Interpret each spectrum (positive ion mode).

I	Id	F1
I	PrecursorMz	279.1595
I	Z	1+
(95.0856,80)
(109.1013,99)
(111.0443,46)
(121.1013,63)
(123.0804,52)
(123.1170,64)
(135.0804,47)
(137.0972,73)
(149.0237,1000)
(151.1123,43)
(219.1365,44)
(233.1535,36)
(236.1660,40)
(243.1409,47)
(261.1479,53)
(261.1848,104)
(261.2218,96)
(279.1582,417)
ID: Fragment formulas: 149.0237 C8H5O3+, 109.1013 C8H13+, 95.0856 C7H11+. Likely formula C16H22O4 ([M+H]+, ion C16H23O4+). Retention time: 4.0 min.
Candidates for C16H22O4 [M+H]+, with the chance of each: Dibutyl phthalate, CCCCOC(=O)c1ccccc1C(=O)OCCCC: 28% | Diisobutyl phthalate, CC(C)COC(=O)c1ccccc1C(=O)OCC(C)C: 7% | Octyl hydrogen phthalate, CCCCCCCCOC(=O)c1ccccc1C(=O)O: 6% | MEHP, CCCCC(CC)COC(=O)c1ccccc1C(=O)O: 4% | other: 55%

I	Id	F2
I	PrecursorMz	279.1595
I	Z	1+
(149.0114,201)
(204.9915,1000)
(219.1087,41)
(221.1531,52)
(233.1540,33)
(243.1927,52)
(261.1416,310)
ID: Best ion formula, uncertain: C16H23O4+. Some main peaks are unassigned, so the spectrum may be mixed. Retention time: 4.0 min.

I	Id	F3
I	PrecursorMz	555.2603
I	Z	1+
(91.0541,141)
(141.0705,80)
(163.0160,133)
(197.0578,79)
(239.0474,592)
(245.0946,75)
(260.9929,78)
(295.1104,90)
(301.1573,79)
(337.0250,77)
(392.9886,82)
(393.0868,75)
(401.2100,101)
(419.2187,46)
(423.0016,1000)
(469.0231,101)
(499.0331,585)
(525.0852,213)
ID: By mass alone: 141.0705 C11H9+, 91.0541 C7H7+. Formula: undetermined. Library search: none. Retention time: 4.0 min.

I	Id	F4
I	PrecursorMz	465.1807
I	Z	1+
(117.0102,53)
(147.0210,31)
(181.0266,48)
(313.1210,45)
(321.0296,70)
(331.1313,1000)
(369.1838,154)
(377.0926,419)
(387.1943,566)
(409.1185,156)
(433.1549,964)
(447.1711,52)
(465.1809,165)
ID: Mass differences fit CH4O to 433.1549, C4H8 to 409.1185. Candidate ion formulas, none certain: C20H35O8P2+, score 0.81. Top candidate: [M+H]+ of C20H34O8P2. If C20H35O8P2+: assigned ions: 433.1549 C19H31O7P2+, 409.1185 C16H27O8P2+, 377.0926 C15H23O7P2+. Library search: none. Retention time: 4.1 min.

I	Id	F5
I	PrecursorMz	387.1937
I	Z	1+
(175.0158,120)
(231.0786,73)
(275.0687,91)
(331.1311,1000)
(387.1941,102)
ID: Mass differences fit C4H8 to 331.1311. Candidate ion formulas, none certain: C19H32O6P+, score 0.60; C24H28NaO3+, score 0.09. If C19H32O6P+: main product ions: 331.1311 C15H24O6P+, 275.0687 C11H16O6P+, 231.0786 C10H16O4P+, 175.0158 C6H8O4P+. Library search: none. Retention time: 4.1 min.

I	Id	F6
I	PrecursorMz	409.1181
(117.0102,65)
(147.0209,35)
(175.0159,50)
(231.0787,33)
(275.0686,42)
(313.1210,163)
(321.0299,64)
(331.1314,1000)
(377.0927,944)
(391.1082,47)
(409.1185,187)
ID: Reads as metal adduct ion. Retention time: 4.1 min.

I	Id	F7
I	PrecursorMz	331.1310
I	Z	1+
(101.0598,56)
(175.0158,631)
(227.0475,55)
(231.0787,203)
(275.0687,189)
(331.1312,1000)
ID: Mass differences fit C4H8 to 275.0687. Best ion formula, uncertain: C15H24O6P+. Retention time: 4.1 min.
Candidates for C15H23O6P [M+H]+, with the chance of each: CCCCOP(=O)(OCC1(CO)COC1)Oc1ccccc1 (in silico): 15% | other: 85%

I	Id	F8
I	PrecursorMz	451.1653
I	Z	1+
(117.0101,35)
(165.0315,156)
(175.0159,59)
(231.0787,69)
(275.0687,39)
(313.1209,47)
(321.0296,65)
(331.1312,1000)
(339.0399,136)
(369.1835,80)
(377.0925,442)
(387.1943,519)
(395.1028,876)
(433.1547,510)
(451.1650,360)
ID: Mass differences fit H2O to 433.1547, C4H8 to 395.1028. Candidate ion formulas, none certain: C19H33O8P2+, score 0.80; C24H29NaO5P+, score 0.12. Top candidate: [M+H]+ of C19H32O8P2. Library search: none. Retention time: 4.2 min.

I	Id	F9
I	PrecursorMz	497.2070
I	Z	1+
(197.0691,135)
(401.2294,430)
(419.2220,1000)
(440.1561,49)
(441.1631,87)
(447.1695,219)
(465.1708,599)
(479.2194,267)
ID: [M+H]+ of C25H29ClN6O3, probably CCC(=O)Nc1cccc(Oc2nc(Nc3ccc(N4CCN(C)CC4)cc3OC)ncc2Cl)c1. A better scan would help confirm this. Retention time: 4.2 min.
Candidates for C25H29ClN6O3 [M+H]+, with the chance of each: CCC(=O)Nc1cccc(Oc2nc(Nc3ccc(N4CCN(C)CC4)cc3OC)ncc2Cl)c1: 72% | other: 28%

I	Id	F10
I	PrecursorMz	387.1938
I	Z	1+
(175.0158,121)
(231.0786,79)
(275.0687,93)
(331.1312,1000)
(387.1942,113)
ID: Mass differences fit C4H8 to 331.1312. Candidate ion formulas, none certain: C19H32O6P+, score 0.59; C24H28NaO3+, score 0.09. If C19H32O6P+: main product ions: 331.1312 C15H24O6P+, 175.0158 C6H8O4P+. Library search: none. Retention time: 4.3 min.

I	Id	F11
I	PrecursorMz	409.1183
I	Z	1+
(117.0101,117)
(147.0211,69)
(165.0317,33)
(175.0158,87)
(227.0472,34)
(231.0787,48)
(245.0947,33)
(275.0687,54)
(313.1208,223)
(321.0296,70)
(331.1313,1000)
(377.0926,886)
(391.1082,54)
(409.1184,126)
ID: Reads as metal adduct ion. Retention time: 4.3 min.

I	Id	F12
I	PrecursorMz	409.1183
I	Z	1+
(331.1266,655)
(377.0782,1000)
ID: Reads as metal adduct ion. A better scan would help confirm this. Retention time: 4.3 min.

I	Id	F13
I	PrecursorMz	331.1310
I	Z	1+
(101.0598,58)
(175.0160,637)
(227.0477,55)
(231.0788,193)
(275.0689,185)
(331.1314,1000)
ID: Mass differences fit C4H8 to 275.0689. Fragment formulas: 275.0689 C11H16O6P+, 231.0788 C10H16O4P+, 227.0477 C10H12O4P+, 175.0160 C6H8O4P+, 101.0598 C5H9O2+. Best ion formula, uncertain: C15H24O6P+. Retention time: 4.3 min.
Candidates for C15H23O6P [M+H]+, with the chance of each: CCCCOP(=O)(OCC1(CO)COC1)Oc1ccccc1 (in silico): 15% | other: 85%

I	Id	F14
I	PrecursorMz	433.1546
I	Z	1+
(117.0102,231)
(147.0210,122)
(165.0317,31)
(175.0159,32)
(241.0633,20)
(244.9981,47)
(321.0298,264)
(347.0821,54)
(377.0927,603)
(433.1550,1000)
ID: Mass differences fit C4H8 to 377.0927. Fragment formulas: 377.0927 C15H23O7P2+, 321.0298 C11H15O7P2+, 147.0210 C5H8O3P+. Best ion formula, uncertain: C19H31O7P2+. Retention time: 4.3 min.
Candidates for C19H30O7P2 [M+H]+, with the chance of each: CC(C)(C)c1ccc(OP2(=O)OCC3(COP(=O)(O)C3)CO2)c(C(C)(C)C)c1 (in silico): 16% | other: 84%

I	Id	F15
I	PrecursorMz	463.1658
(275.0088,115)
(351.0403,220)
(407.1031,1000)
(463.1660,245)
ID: Mass differences fit C4H8 to 407.1031. Candidate ion formulas, none certain: C29H23N2O4+, score 0.62. Top candidate: [M+H]+ of C29H22N2O4. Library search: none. Retention time: 4.3 min.

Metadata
MS platform: LTQ Velos ETD
Preparation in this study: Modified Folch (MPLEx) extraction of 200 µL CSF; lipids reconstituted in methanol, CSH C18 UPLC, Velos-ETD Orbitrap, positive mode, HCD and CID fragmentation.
Run type: pooled QC
Method: lipidomics LC-MS/MS positive mode
Dataset: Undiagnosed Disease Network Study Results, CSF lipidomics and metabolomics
